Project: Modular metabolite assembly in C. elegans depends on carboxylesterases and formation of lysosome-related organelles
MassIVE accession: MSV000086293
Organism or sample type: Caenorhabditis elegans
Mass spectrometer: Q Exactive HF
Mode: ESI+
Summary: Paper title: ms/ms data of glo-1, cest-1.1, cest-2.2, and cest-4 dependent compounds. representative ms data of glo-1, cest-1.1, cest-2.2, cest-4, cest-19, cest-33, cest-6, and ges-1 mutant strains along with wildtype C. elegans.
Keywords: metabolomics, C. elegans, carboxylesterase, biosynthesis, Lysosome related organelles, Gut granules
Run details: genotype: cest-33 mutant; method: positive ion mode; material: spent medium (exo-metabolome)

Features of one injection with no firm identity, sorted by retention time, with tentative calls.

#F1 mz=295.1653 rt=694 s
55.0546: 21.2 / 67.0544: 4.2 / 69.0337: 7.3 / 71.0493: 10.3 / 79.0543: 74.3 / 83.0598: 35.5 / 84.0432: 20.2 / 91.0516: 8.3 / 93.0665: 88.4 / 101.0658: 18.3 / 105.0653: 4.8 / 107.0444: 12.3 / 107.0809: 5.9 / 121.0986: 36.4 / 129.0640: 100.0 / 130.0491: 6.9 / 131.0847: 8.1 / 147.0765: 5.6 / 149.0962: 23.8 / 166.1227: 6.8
Fragments: 83.0598 C4H7N2+, 79.0543 C6H7+. C15H23N2O4+; most likely C15H22N2O4 as [M+H]+. No structure assigned.

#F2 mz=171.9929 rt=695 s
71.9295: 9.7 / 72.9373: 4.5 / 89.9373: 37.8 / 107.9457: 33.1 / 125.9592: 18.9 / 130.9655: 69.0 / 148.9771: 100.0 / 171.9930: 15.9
Likely inorganic or metal-containing ion.

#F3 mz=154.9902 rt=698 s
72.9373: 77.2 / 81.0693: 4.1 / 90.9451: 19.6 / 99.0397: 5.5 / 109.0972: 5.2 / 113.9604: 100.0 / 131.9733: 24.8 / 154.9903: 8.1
Likely inorganic or metal-containing ion.

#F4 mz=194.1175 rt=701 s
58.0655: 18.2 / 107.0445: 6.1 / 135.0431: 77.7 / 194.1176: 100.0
Mass differences fit C3H9N to 135.0431. [M]+ of C11H16NO2; best candidate, uncertain: (4-carboxyphenyl)methyl-trimethylazanium, C[N+](C)(C)Cc1ccc(C(=O)O)cc1.
Candidates for C11H16NO2 [M]+, with the chance of each: (4-carboxyphenyl)methyl-trimethylazanium, C[N+](C)(C)Cc1ccc(C(=O)O)cc1, p=58%; (3-carboxyphenyl)methyl-trimethylazanium, C[N+](C)(C)Cc1cccc(C(=O)O)c1, p=6%; not listed, p=36%

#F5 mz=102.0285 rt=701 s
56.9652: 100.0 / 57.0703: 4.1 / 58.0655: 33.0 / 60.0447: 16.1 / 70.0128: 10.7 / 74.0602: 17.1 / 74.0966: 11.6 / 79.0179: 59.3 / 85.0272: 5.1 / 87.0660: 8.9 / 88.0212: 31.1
No formula scored well. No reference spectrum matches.

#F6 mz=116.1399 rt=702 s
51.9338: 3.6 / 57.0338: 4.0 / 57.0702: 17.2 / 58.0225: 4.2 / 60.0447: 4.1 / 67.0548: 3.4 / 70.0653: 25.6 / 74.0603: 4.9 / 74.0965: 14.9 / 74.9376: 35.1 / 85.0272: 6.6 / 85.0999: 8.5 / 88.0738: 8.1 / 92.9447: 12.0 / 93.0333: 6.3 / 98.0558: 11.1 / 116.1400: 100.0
No formula scored well. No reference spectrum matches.

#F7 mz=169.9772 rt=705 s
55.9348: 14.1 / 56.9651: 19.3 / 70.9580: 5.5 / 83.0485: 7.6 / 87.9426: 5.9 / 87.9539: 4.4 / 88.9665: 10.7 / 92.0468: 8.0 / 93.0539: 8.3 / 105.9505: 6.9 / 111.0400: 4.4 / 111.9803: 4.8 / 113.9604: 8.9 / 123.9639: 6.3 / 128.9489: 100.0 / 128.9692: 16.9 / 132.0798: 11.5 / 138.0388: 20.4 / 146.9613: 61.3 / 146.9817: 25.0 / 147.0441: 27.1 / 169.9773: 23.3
Likely inorganic or metal-containing ion. This scan alone may not settle the call.

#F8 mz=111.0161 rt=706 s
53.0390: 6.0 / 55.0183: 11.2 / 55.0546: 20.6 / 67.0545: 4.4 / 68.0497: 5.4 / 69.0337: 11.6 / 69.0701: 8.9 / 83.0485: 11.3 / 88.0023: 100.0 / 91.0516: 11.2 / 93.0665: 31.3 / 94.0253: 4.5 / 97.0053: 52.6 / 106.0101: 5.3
No formula scored well. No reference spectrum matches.

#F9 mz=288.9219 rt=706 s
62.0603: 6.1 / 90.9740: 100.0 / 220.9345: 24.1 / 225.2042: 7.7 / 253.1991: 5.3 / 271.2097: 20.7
Likely inorganic or metal-containing ion. This scan alone may not settle the call.

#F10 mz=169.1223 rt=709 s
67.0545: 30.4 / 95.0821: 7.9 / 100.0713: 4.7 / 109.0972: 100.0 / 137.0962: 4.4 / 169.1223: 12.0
Tentative composition C10H17O2+. This spectrum alone may not be enough to confirm it. Much of the strong signal is not assigned to this ion.

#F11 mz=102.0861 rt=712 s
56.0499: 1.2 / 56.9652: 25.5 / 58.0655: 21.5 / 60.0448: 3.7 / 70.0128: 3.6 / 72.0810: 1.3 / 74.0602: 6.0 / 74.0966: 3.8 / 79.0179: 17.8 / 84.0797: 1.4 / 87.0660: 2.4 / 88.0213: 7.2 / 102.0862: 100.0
No formula scored well. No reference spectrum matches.

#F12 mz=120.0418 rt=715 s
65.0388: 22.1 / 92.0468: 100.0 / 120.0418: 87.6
Mass differences fit CO to 92.0468. Tentative composition C5H7NNaO+.

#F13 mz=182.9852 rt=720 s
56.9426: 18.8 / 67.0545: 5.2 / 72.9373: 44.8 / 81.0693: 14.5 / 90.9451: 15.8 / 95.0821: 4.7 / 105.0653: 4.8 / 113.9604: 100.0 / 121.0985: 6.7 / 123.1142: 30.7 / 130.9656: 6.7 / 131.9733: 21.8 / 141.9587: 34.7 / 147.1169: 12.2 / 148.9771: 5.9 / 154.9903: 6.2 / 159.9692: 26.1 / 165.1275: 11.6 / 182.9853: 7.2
Likely inorganic or metal-containing ion.

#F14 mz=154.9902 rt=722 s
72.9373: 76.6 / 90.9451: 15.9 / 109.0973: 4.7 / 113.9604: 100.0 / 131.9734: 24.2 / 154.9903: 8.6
Likely inorganic or metal-containing ion.

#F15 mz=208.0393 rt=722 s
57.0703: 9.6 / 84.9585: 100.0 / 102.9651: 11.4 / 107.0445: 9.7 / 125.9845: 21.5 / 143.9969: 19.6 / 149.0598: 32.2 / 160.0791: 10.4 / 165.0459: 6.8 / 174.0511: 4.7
Likely inorganic or metal-containing ion.

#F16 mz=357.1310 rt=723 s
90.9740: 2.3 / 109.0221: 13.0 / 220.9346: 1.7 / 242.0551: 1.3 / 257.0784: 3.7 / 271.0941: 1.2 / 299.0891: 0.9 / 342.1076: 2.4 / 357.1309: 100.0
C18H22NaO6+; most likely C18H22O6 as [M+Na]+. No structure assigned.

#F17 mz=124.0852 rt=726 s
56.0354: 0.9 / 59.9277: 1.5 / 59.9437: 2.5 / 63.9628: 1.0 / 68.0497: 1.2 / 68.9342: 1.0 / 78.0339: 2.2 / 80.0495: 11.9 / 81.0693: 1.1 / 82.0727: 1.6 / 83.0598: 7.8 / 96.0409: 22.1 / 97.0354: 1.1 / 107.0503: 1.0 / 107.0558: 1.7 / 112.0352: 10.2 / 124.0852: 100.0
Small ions: 83.0598 C4H7N2+, 80.0495 C5H6N+, 78.0339 C5H4N+. No formula scored well. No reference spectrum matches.

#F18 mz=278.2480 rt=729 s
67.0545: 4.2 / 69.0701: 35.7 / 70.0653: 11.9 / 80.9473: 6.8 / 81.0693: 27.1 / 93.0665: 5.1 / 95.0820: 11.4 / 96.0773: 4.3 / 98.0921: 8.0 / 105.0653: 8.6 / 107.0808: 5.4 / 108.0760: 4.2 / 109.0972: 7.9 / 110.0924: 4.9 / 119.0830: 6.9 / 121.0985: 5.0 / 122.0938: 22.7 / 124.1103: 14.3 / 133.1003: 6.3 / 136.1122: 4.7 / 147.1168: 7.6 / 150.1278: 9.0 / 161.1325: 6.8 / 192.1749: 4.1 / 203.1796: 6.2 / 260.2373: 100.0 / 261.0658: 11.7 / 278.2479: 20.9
Mass differences fit H2O to 260.2373. Peaks explained: 161.1325 C12H17+, 150.1278 C10H16N+, 147.1168 C11H15+, 81.0693 C6H9+, 70.0653 C4H8N+, 69.0701 C5H9+. C18H32NO+; most likely C18H31NO as [M+H]+. No structure assigned.

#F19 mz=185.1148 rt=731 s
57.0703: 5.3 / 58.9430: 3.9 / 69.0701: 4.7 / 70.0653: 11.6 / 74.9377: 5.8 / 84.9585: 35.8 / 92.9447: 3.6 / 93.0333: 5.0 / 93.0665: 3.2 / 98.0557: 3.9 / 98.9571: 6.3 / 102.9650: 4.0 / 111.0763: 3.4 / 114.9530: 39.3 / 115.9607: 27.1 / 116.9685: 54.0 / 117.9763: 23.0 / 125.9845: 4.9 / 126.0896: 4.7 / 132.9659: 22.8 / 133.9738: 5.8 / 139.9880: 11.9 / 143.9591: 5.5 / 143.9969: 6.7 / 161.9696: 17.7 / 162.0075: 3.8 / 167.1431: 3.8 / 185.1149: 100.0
Likely inorganic or metal-containing ion. This scan alone may not settle the call.
